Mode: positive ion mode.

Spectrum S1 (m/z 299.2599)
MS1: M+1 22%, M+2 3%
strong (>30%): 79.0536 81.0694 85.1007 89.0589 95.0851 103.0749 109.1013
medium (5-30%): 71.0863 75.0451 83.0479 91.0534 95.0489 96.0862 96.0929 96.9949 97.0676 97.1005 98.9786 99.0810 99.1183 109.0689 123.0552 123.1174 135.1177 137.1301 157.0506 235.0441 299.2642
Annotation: Ion C18H35O3+, likely [M+H]+ of C18H34O3; structure open. This scan alone may not settle the call. Confidence 0.71. Elutes at 12.1 min.
Peak assignments: 71.0863 = C5H11+; 75.0451 = C3H7O2+; 79.0536 = C6H7+; 81.0694 = C6H9+; 85.1007 = C6H13+; 95.0489 = C6H7O+; 95.0851 = C7H11+; 97.1005 = C7H13+; 99.0810 = C6H11O+; 103.0749 = C5H11O2+; 109.1013 = C8H13+; 123.1174 = C9H15+; 135.1177 = C10H15+
Possible structures for C18H34O3 [M+H]+ (probability): methyl 2-tetradecyloxirane-2-carboxylate, CCCCCCCCCCCCCCC1(C(=O)OC)CO1 6%; 10-Oxooctadecanoic acid, CCCCCCCCC(=O)CCCCCCCCC(=O)O 3%; none of these 91%

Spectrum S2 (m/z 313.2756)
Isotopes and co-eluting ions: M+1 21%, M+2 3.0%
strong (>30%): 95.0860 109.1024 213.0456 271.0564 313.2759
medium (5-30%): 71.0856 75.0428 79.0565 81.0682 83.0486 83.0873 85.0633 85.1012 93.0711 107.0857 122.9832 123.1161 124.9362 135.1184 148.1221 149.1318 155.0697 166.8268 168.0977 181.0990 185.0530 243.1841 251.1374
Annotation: Ion formula C19H37O3+; adduct and structure open. Possibly formed in the source. Elutes at 12.1 min.

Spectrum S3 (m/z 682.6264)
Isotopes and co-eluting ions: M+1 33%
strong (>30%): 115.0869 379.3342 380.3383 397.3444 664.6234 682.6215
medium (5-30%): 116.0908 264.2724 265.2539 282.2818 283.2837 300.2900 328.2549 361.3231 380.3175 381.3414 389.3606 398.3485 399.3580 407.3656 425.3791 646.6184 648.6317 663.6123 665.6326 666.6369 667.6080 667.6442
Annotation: Ion C41H81N2O5+, likely [M+H]+ of C41H80N2O5; structure open. What was isolated is the M+1 isotope of that ion. Confidence 0.80. Elutes at 12.0 min.

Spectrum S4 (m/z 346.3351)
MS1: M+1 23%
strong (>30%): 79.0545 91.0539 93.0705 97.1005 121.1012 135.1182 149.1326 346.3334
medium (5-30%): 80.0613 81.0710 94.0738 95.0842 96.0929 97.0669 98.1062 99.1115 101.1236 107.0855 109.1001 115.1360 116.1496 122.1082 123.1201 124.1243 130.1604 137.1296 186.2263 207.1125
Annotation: By mass alone: 135.1182 C10H15+, 130.1604 C8H20N+, 121.1012 C9H13+, 107.0855 C8H11+, 97.1005 C7H13+, 93.0705 C7H9+, 91.0539 C7H7+, 81.0710 C6H9+, 79.0545 C6H7+. Commonly read as 91.0539 (benzyl or tropylium), though other structures fit. Formula candidates: C20H44NO3+ (67% of fragment height). Elutes at 12.0 min.

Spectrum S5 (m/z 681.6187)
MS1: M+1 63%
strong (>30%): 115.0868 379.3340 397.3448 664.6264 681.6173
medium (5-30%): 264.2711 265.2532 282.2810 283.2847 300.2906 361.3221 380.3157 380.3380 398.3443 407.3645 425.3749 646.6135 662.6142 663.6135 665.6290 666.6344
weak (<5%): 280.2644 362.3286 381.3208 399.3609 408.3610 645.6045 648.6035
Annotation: [M+H]+ of C41H80N2O5; a weak lead is CCCCCCCCCCCCCCCCCC(=O)OC(CCCCCCCCCCCCCCC)CC(=O)NC(CCCN)C(=O)O or something close to it. Confidence 0.50. Elutes at 12.0 min.
Peak assignments: 115.0868 = C5H11N2O+; 264.2711 = C18H34N+; 265.2532 = C18H33O+; 280.2644 = C18H34NO+; 282.2810 = C18H36NO+; 300.2906 = C18H38NO2+; 361.3221 = C23H41N2O+; 362.3286 = C20H44NO4+; 379.3340 = C23H43N2O2+; 380.3157 = C23H42NO3+; 397.3448 = C23H45N2O3+; 399.3609 = C23H47N2O3+; 407.3645 = C25H47N2O2+; 425.3749 = C25H49N2O3+; 681.6173 = C41H81N2O5+ precursor
Possible structures for C41H80N2O5 [M+H]+ (probability): CCCCCCCCCCCCCCCCCC(=O)OC(CCCCCCCCCCCCCCC)CC(=O)NC(CCCN)C(=O)O 18%; CCCCCCCCCCCCCCCCCC(=O)OC(CCCCCCCCC)CCCCCCCC(=O)NC(CCCN)C(=O)O 6%; none of these 76%

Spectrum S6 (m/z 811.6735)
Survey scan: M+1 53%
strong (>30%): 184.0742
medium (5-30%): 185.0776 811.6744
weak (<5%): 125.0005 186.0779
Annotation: Tentatively the lipid SM 42:3;O2 (C47H91N2O6P, [M+H]+). Confidence 0.58. Elutes at 11.9 min.
Peak assignments: 184.0742 = C5H15NO4P+; 811.6744 = C47H92N2O6P+ precursor

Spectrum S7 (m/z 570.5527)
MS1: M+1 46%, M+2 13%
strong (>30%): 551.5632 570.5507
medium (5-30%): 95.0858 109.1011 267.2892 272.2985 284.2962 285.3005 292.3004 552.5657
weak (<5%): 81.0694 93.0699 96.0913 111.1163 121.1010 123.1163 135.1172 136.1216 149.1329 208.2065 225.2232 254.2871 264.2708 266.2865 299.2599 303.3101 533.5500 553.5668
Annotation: By mass alone: 135.1172 C10H15+, 121.1010 C9H13+, 111.1163 C8H15+, 109.1011 C8H13+, 95.0858 C7H11+. Elutes at 12.1 min.

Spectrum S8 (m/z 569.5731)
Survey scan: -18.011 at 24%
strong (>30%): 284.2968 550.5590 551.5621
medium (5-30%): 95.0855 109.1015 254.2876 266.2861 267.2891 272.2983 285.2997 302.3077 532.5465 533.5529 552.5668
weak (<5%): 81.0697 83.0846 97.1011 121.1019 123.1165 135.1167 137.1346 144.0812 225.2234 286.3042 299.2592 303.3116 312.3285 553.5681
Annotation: Likely the lipid Cer 36:0;O2 (C36H73NO3, [M+H]+). What was isolated is the M+1 isotope of that ion. Confidence 0.82. Elutes at 12.1 min.
